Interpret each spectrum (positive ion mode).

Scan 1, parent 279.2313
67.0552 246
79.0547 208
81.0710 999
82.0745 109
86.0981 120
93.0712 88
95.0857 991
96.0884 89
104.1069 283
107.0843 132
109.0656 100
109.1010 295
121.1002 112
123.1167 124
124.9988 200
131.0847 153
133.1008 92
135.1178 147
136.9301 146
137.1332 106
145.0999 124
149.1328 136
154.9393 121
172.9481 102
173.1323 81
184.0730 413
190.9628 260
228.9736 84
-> By mass alone: 149.1328 C11H17+, 137.1332 C10H17+, 133.1008 C10H13+, 123.1167 C9H15+, 121.1002 C9H13+, 109.1010 C8H13+, 109.0656 C7H9O+, 95.0857 C7H11+, 79.0547 C6H7+, 67.0552 C5H7+. No confident formula. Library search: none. Retention time: 6.5 min.

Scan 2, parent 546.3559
86.0608 46 C4H8NO+
86.0960 124 C5H12N+
95.0873 24
104.1078 171 C5H14NO+
124.9965 36
146.9815 566
164.9902 48
184.0725 999
185.0743 101
195.0032 28
207.9985 52
258.1068 34
339.2880 475 C21H39O3+
340.2951 112
341.2040 63
363.2907 29
441.2366 58
459.2497 91 C23H40O7P+ (loss of C5H13N)
460.2522 33
473.1913 39
485.2666 414
486.2701 96
487.2740 25
494.0055 27
528.3382 25
544.3404 121
546.3555 170 C28H53NO7P+ precursor
-> C28H53NO7P+; most likely C28H52NO7P as [M+H]+. No structure assigned. Class: Glycerophospholipids. Retention time: 6.5 min.

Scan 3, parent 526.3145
71.0883 23
81.0720 23
85.1030 25
95.0854 27
97.1011 35
98.9841 37
104.1085 31
109.0999 30
173.0210 55 C3H10O6P+
184.0723 146
267.2687 33
283.2582 28
285.2768 54
341.3044 999 C21H41O3+ (loss of C3H8NO6P)
342.3082 316
343.3089 22
354.2996 52 C21H40NO3+ (loss of C3H9O6P)
523.3637 21
-> Tentatively the lipid LPS 18:0 (C24H48NO9P, [M+H]+). Retention time: 6.8 min.

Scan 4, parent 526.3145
95.0857 35
98.9845 23
109.1010 30
124.9975 31
135.1180 31
155.0113 45 C3H8O5P+
173.0186 54
184.0724 578
185.0773 28
267.2673 33
283.2617 190 C18H35O2+
284.2647 36
285.2758 38
286.2847 23
339.2877 54 C21H39O3+ (loss of C3H10NO6P)
341.3047 999 C21H41O3+ (loss of C3H8NO6P)
342.3099 285
354.3025 59
471.2897 36
482.3130 30
523.5881 28
-> Tentatively the lipid LPS 18:0 (C24H48NO9P, [M+H]+). Retention time: 6.9 min.

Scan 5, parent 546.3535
85.1023 30
86.0967 70 C5H12N+
95.0859 23
104.1067 60 C5H14NO+
120.9662 27
146.9815 999 C2H5NaO4P+
147.9841 23
164.9915 56 C2H7NaO5P+
184.0717 164
207.9988 56 C3H8NNaO6P+
240.0992 31
267.2666 21
285.2792 38
341.3045 885 C21H41O3+
342.3081 242
363.2884 26
443.2575 46
461.2619 186 C21H43NaO7P+ (loss of C5H11N)
462.2635 29
475.2129 21
477.2283 45
487.2794 719 C23H45NaO7P+ (loss of C3H9N)
488.2835 203
489.2830 33
495.2378 25
543.3441 28
546.3524 370 C26H54NNaO7P+ precursor
-> Likely the lipid LPC 18:0 (C26H54NO7P, [M+Na]+). Retention time: 6.9 min.

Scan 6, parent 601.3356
98.9842 33
155.0100 139 C3H8O5P+
173.0199 29
184.0729 29
261.0369 35
267.2662 31
335.0725 35
341.3041 999 C21H41O3+
342.3081 236
343.3102 30
-> Likely the lipid LPI 18:0 (C27H53O12P, [M+H]+). Retention time: 6.9 min.

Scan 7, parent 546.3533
86.0973 49 C5H12N+
104.1066 72 C5H14NO+
120.9651 82
146.9813 783 C2H5NaO4P+
147.9862 48
164.9942 36
176.9908 35
184.0720 211
195.0006 63
207.9988 157 C3H8NNaO6P+
228.9762 37
267.2676 42 C18H35O+
282.0305 43
285.2778 43 C18H37O2+
341.2425 48
341.3039 999 C21H41O3+
342.3080 217
343.3111 37
381.2968 60 C21H42NaO4+ (loss of C5H12NO3P)
443.2544 127 C21H41NaO6P+ (loss of C5H13NO)
461.2638 666 C21H43NaO7P+ (loss of C5H11N)
462.2702 176
475.2117 47
477.2283 78
487.2778 539 C23H45NaO7P+ (loss of C3H9N)
488.2834 172
495.2369 40
546.3554 259 C26H54NNaO7P+ precursor
-> Likely the lipid LPC 18:0 (C26H54NO7P, [M+Na]+). Retention time: 7.0 min.

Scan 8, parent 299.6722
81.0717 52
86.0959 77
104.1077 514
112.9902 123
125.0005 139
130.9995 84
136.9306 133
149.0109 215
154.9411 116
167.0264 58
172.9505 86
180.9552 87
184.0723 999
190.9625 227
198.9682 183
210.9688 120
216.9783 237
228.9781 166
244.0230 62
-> By mass alone: 86.0959 C5H12N+. No confident formula. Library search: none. Retention time: 7.1 min.

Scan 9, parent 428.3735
109.1009 47 C8H13+
184.0707 207
185.0739 47
309.2793 999 C20H37O2+ (loss of C5H13NO2)
310.2804 207
426.3600 73
428.3734 131 C25H50NO4+ precursor
-> [M]+ of C25H50NO4; a weak lead is CCCCCCCCC=CCCCCCCCC(=O)OCC[N+](C)(CCO)CCO or something close to it. Retention time: 7.1 min.
Candidates for C25H50NO4 [M]+, with the chance of each: CCCCCCCCC=CCCCCCCCC(=O)OCC[N+](C)(CCO)CCO, p=57%; none of these, p=43%

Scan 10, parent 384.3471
283.2621 999 C18H35O2+ (loss of C5H11NO)
284.2659 179
384.3473 103 C23H46NO3+ precursor
-> Best ion formula, uncertain: C23H46NO3+. Retention time: 7.1 min.

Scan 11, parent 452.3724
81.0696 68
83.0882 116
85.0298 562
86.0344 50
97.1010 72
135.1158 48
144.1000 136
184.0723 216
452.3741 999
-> By mass alone: 97.1010 C7H13+, 81.0696 C6H9+. No confident formula. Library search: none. Retention time: 7.1 min.

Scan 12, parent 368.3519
69.0719 20
83.0872 29
95.0864 22
109.1007 21
309.2784 999 C20H37O2+ (loss of C3H9N)
310.2825 252
311.2854 21
368.3497 100 C23H46NO2+ precursor
-> Tentatively the lipid FA 18:1 ester of choline (C23H46NO2, [M]+). Retention time: 7.3 min.

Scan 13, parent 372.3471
70.0664 49
85.1012 34
88.0770 422
89.0796 25
97.0982 23
106.0864 266 C4H12NO2+
107.0892 21
124.9993 22
310.2830 47
311.2936 999 C20H39O2+ (loss of C2H7NO)
312.2995 224
372.3459 141 C22H46NO3+ precursor
-> C22H46NO3+; most likely C22H45NO3 as [M+H]+. No structure assigned. This scan alone may not settle the call. Retention time: 7.4 min.
Candidates for C22H45NO3 [M+H]+, with the chance of each: N,N-bis(2-hydroxyethyl)octadecanamide, CCCCCCCCCCCCCCCCCC(=O)N(CCO)CCO, p=19%; 2-(2-aminoethoxy)ethyl octadecanoate, CCCCCCCCCCCCCCCCCC(=O)OCCOCCN, p=4%; none of these, p=77%

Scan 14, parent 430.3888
311.2938 999 C20H39O2+ (loss of C5H13NO2)
312.2973 212
313.2993 23
430.3895 129 C25H52NO4+ precursor
-> [M]+ of C25H52NO4; a weak lead is bis(2-hydroxyethyl)-methyl-(2-octadecanoyloxyethyl)azanium, CCCCCCCCCCCCCCCCCC(=O)OCC[N+](C)(CCO)CCO or something close to it. Retention time: 7.4 min.
Candidates, with the chance of each: bis(2-hydroxyethyl)-methyl-(2-octadecanoyloxyethyl)azanium, CCCCCCCCCCCCCCCCCC(=O)OCC[N+](C)(CCO)CCO as [M]+, p=62%; 2-(2-prop-2-enoxyethoxy)ethyl octadecanoate, C=CCOCCOCCOC(=O)CCCCCCCCCCCCCCCCC as [M+NH4]+, p=4%; 2-[2-[2-(methylamino)ethoxy]ethoxy]ethyl octadecanoate, CCCCCCCCCCCCCCCCCC(=O)OCCOCCOCCNC as [M+H]+, p=3%; none of these, p=31%

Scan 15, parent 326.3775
186.2217 182 C12H28N+ (loss of C10H20)
311.2935 38
326.3775 999 C22H48N+ precursor
-> [M]+ of C22H48N; probably Didecyl-dimethylammonium, CCCCCCCCCC[N+](C)(C)CCCCCCCCCC or a near isomer. Class: Organonitrogen compounds. This scan alone may not settle the call. Retention time: 7.4 min.
Candidates for C22H48N [M]+, with the chance of each: Didecyl-dimethylammonium, CCCCCCCCCC[N+](C)(C)CCCCCCCCCC, p=78%; none of these, p=22%

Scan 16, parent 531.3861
102.0909 23
184.0732 37
311.2941 139 C20H39O2+
312.2995 19
331.2130 14
461.2633 33
489.3056 14
506.3710 13
531.3862 999 C27H56NaO8+ precursor
-> Best ion formula, uncertain: C27H56NaO8+. Class: Organooxygen compounds. This ion alone may not settle the call. Retention time: 7.7 min.

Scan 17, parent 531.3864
184.0735 46
311.2935 420 C20H39O2+
312.3010 91
461.2616 95
531.3854 999 C27H56NaO8+ precursor
-> Best ion formula, uncertain: C27H56NaO8+. Class: Organooxygen compounds. This ion alone may not settle the call. Retention time: 7.7 min.

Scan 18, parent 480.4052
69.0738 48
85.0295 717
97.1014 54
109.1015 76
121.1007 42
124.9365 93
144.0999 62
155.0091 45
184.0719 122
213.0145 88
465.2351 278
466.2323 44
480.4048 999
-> Best ion formula, uncertain: C29H54NO4+. Retention time: 7.7 min.

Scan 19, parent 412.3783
311.2944 999 C20H39O2+ (loss of C5H11NO)
312.2994 209
337.2071 53
412.3764 107 C25H50NO3+ precursor
-> Best ion formula, uncertain: C25H50NO3+. Retention time: 7.7 min.
Candidates for C25H50NO3 [M]+, with the chance of each: 2-(4-methylmorpholin-4-ium-4-yl)ethyl octadecanoate, CCCCCCCCCCCCCCCCCC(=O)OCC[N+]1(C)CCOCC1, p=24%; none of these, p=76%

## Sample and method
Species: Mus musculus
Acquired on: impact
Preparation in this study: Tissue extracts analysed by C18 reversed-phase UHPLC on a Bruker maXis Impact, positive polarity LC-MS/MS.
Method: C18 RP-UHPLC positive maXis Impact
Material: uterus
Treatment: GBS colonization
Tags: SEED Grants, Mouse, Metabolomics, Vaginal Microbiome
